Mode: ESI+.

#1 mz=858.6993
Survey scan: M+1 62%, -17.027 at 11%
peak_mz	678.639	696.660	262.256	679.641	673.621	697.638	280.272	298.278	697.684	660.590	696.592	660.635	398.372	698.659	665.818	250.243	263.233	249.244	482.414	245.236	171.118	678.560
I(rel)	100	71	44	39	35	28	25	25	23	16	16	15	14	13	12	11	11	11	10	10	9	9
label	C43H84NO4+	C47H86NO2+	C18H32N+	-	-	C43H85O6+	-	-	C48H89O2+	-	-	C43H82NO3+	-	-	-	-	-	-	-	-	C13H15+	-
What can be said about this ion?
A weak lead: HexCer 43:1;O4, C49H95NO10, [M+H]+. Eluted at 5.6 min. Collision energy 20.

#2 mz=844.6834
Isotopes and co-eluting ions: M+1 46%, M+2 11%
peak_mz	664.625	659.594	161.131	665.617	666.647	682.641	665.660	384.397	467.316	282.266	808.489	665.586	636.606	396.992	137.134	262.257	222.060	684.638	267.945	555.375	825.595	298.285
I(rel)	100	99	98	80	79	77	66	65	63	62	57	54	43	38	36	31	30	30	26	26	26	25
label	C42H82NO4+	-	C12H17+	C46H81O2+	C42H84NO4+	C42H84NO5+	C47H85O+	-	-	-	-	C45H77O3+	-	-	C10H17+	-	C7H12NO7+	-	-	-	-	-
What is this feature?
A weak lead: HexCer 42:1;O4, C48H93NO10, [M+H]+. Eluted at 5.4 min. Collision energy 20.

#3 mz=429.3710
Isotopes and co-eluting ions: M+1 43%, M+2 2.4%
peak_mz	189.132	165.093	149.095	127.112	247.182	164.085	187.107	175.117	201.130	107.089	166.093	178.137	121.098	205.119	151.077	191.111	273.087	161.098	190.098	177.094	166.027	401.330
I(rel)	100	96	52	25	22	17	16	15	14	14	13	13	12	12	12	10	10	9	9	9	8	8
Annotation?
Best ion formula, uncertain: C29H49O2+. Some main peaks are unassigned, so the spectrum may be mixed. Eluted at 5.5 min. Collision energy 20.

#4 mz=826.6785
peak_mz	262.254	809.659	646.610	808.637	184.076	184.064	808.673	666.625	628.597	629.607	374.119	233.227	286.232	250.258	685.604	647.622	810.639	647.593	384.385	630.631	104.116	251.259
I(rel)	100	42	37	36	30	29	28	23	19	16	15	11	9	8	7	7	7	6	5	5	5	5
label	C18H32N+	C48H89O9+ (NH3 lost)	C42H80NO3+	-	C12H10NO+	-	C48H90NO8+ (H2O lost)	C45H80NO2+	-	-	-	C17H29+	-	-	C41H81O7+	-	C47H88NO9+ (CH4 lost)	C42H79O4+	C24H50NO2+	-	-	-
Annotation?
Likely the lipid HexCer 42:2;O3 (C48H91NO9, [M+H]+). Eluted at 5.5 min. Collision energy 20.

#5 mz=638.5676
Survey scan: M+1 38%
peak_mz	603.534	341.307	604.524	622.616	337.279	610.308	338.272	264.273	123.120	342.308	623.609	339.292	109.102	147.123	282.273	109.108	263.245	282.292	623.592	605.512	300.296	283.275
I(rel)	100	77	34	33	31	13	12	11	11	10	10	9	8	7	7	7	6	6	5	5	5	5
label	C39H71O4+ (H2O + NH3 lost)	C21H41O3+	C38H70NO4+ (CH6O lost)	-	-	-	C20H36NO3+	-	-	-	-	-	C8H13+	-	-	-	-	-	-	-	-	-
Annotation?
Best ion formula, uncertain: C39H76NO5+. Class: Glycerolipids. Eluted at 5.6 min. Collision energy 20.

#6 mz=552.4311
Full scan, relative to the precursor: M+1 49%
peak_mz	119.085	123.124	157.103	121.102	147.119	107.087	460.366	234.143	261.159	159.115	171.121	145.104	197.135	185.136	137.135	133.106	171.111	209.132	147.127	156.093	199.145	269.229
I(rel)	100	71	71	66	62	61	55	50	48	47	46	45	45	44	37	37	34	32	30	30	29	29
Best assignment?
Low-mass fragments fit 107.087 C8H11+. Eluted at 5.4 min. Collision energy 20.

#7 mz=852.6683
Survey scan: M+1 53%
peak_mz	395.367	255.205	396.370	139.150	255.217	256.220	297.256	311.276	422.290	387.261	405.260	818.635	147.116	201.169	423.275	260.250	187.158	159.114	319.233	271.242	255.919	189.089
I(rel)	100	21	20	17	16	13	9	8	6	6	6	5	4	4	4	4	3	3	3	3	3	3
label	C29H47+	-	-	C10H19+	-	-	C22H33+	C23H35+	C24H40NO5+	-	-	C52H84NO6+ (CH6O lost)	C11H15+	-	C24H39O6+	-	-	-	-	-	-	-
Annotation?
[M+NH4]+ of C53H86O7; probably 18:3-Glc-Stigmasterol, CCC=CCC=CCC=CCCCCCCCC(=O)OCC1OC(OC2CCC3(C)C(=CCC4C3CCC3(C)C(C(C)C=CC(CC)C(C)C)CCC43)C2)C(O)C(O)C1O or a near isomer. Class: Steroids and steroid derivatives. Eluted at 5.5 min. Collision energy 20.
Structure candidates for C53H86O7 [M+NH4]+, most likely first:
18:3-Glc-Stigmasterol, CCC=CCC=CCC=CCCCCCCCC(=O)OCC1OC(OC2CCC3(C)C(=CCC4C3CCC3(C)C(C(C)C=CC(CC)C(C)C)CCC43)C2)C(O)C(O)C1O 0.72
none of these 0.28

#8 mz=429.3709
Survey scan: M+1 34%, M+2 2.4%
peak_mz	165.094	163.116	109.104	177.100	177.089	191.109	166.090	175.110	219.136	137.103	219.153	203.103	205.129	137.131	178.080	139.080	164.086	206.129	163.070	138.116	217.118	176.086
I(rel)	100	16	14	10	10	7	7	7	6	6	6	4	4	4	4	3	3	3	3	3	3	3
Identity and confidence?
Best ion formula, uncertain: C29H49O2+. Some main peaks are unassigned, so the spectrum may be mixed. Eluted at 5.4 min. Collision energy 20.

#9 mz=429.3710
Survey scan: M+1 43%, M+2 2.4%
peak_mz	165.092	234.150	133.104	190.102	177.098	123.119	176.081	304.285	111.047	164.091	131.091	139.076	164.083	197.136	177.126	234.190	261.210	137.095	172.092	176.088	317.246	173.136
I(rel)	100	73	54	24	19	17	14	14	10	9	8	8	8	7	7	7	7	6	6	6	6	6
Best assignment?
Best ion formula, uncertain: C29H49O2+. A better scan would help confirm this. Some main peaks are unassigned, so the spectrum may be mixed. Eluted at 5.5 min. Collision energy 20.

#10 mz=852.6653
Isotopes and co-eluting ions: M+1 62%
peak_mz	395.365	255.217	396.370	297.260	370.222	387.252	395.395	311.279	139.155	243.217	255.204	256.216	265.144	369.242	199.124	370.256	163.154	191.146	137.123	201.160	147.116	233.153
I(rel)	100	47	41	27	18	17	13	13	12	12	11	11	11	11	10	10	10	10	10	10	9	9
label	C29H47+	-	-	C22H33+	C19H32NO6+	C24H35O4+	-	-	-	-	-	-	C15H21O4+	C24H33O3+	-	-	-	-	-	-	C11H15+	C15H21O2+
Annotation?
Best ion formula, uncertain: C53H90NO7+. Eluted at 5.6 min. Collision energy 20.

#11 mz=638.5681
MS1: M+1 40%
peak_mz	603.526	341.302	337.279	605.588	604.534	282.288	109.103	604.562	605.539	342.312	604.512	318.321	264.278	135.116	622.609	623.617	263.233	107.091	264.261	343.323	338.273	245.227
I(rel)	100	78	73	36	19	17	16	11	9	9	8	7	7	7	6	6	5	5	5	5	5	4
label	-	C21H41O3+	-	-	C38H70NO4+ (CH6O lost)	-	C8H13+	-	-	-	-	-	-	C10H15+	-	-	-	-	-	C21H43O3+	-	C18H29+
Which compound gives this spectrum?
Composition C39H76NO5+; not identified further. Class: Glycerolipids. Eluted at 5.6 min. Collision energy 20.

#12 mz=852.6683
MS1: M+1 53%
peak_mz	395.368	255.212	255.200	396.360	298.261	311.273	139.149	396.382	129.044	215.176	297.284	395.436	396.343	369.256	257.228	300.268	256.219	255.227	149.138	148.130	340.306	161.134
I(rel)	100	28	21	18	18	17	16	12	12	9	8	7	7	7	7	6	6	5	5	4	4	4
label	C29H47+	C19H27+	-	-	-	C23H35+	C10H19+	C25H50NO2+	-	-	-	-	C24H46NO3+	C28H33+	C19H29+	-	-	-	-	-	-	C12H17+
Which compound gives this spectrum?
Best ion formula, uncertain: C53H90NO7+. Class: Steroids and steroid derivatives. Eluted at 5.6 min. Collision energy 20.

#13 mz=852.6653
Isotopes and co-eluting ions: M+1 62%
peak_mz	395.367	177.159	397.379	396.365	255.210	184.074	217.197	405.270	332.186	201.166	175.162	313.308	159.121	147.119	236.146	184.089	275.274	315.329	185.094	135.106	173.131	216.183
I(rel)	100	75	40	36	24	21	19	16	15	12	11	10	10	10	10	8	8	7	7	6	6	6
label	C29H47+	-	C29H49+	C28H46N+	C19H27+	C12H10NO+	C16H25+	-	C19H26NO4+	C15H21+	-	C20H41O2+	-	-	-	-	C20H35+	C20H43O2+	-	-	C13H17+	-
What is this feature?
Best ion formula, uncertain: C53H90NO7+. Eluted at 5.6 min. Collision energy 20.

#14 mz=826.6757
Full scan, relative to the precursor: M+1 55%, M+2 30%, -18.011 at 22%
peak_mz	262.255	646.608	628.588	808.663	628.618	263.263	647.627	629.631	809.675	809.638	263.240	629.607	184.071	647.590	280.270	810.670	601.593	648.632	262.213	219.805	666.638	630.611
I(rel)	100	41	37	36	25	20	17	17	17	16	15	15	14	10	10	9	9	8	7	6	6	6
label	C18H32N+	C42H80NO3+	C38H78NO5+	C48H90NO8+ (H2O lost)	-	-	C43H83O3+	-	-	-	C18H31O+	-	-	C42H79O4+	-	-	C41H77O2+	-	-	-	C42H84NO4+	-
What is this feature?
Likely the lipid HexCer 42:2;O3 (C48H91NO9, [M+H]+). A better scan would help confirm this. Eluted at 5.5 min. Collision energy 20.

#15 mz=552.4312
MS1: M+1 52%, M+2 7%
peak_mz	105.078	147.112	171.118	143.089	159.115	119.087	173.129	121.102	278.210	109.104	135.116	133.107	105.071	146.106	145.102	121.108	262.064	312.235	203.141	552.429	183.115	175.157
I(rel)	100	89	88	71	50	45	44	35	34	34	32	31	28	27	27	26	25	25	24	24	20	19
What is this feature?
Low-mass fragments fit 147.112 C6H15N2O2+, 145.102 C11H13+. Eluted at 5.6 min. Collision energy 20.

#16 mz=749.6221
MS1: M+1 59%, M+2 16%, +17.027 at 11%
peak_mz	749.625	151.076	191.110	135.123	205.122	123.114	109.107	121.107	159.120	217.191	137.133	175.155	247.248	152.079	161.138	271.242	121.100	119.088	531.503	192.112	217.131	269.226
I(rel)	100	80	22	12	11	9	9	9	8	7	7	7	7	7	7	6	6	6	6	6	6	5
label	precursor	C9H11O2+	-	-	C13H17O2+	-	-	-	-	-	C10H17+	-	-	-	-	C20H31+	-	-	-	-	-	C20H29+
Which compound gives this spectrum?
Best ion formula, uncertain: C53H81O2+. A better scan would help confirm this. Eluted at 5.5 min. Collision energy 20.
Structure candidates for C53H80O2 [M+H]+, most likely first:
Plastoquinone, CC(C)=CCCC(C)=CCCC(C)=CCCC(C)=CCCC(C)=CCCC(C)=CCCC(C)=CCCC(C)=CCCC(C)=CCC1=CC(=O)C(C)=C(C)C1=O 0.31
CC(C)=CCCC(C)=CCCC(C)=CCCC(C)=CCCC(C)=CCCC=C(C)CCC(C)=CCCC(C)=CCCC(C)=CCC1=CC(=O)C(C)=C(C)C1=O 0.07
none of these 0.62

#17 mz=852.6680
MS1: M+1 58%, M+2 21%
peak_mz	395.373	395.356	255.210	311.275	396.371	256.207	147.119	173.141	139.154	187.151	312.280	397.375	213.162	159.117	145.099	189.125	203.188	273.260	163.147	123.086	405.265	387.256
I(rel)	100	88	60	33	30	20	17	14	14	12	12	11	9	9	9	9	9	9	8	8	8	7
label	-	-	C19H27+	C23H35+	-	C18H26N+	C11H15+	-	-	-	-	-	C16H21+	C12H15+	-	-	-	C20H33+	C12H19+	-	C24H37O5+	-
Identity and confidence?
Composition C53H90NO7+; not identified further. A better scan would help confirm this. Eluted at 5.5 min. Collision energy 20.

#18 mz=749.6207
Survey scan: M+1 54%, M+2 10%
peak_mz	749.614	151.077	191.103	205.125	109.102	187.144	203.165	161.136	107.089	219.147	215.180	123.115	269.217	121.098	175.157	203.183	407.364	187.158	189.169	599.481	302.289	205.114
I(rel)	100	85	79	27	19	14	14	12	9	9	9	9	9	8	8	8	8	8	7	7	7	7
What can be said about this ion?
Best ion formula, uncertain: C53H81O2+. A better scan would help confirm this. Eluted at 5.5 min. Collision energy 20.

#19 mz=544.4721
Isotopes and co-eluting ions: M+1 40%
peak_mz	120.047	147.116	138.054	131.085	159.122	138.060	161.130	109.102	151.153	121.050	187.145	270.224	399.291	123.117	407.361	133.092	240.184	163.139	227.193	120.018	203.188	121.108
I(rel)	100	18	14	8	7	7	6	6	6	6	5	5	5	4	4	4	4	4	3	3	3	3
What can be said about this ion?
Formula candidates: C32H66NO3S+, score 0.11. Low-mass fragments fit 109.102 C8H13+. Eluted at 5.4 min. Collision energy 20.

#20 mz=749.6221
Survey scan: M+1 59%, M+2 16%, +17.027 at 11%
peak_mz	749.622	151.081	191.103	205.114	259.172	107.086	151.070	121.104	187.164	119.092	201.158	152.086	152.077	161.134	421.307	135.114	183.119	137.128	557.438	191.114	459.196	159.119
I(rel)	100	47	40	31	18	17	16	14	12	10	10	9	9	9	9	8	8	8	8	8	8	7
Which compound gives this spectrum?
Best ion formula, uncertain: C53H81O2+. A better scan would help confirm this. Some main peaks are unassigned, so the spectrum may be mixed. Eluted at 5.5 min. Collision energy 20.

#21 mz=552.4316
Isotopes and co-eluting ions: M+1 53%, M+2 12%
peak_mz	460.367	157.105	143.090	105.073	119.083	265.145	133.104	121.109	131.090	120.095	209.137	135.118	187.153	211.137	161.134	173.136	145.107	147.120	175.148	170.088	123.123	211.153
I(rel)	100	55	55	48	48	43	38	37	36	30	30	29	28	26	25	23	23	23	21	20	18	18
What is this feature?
Low-mass fragments fit 135.118 C10H15+. Eluted at 5.5 min. Collision energy 20.

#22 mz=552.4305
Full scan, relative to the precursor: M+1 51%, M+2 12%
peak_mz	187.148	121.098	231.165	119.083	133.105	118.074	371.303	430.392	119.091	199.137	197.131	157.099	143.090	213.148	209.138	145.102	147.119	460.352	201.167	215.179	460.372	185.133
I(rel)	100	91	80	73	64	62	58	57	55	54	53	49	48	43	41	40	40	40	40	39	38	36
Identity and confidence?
Low-mass fragments fit 145.102 C11H13+. Eluted at 5.5 min. Collision energy 20.

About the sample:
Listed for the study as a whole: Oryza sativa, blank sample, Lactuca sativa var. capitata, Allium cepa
Mass spectrometer: Waters Xevo G2 Q-Tof
Sample metadata: tissue: leaf, stem; organism: Arachis hypogaea; growth med: soil (promix and vermiculite)
Dataset: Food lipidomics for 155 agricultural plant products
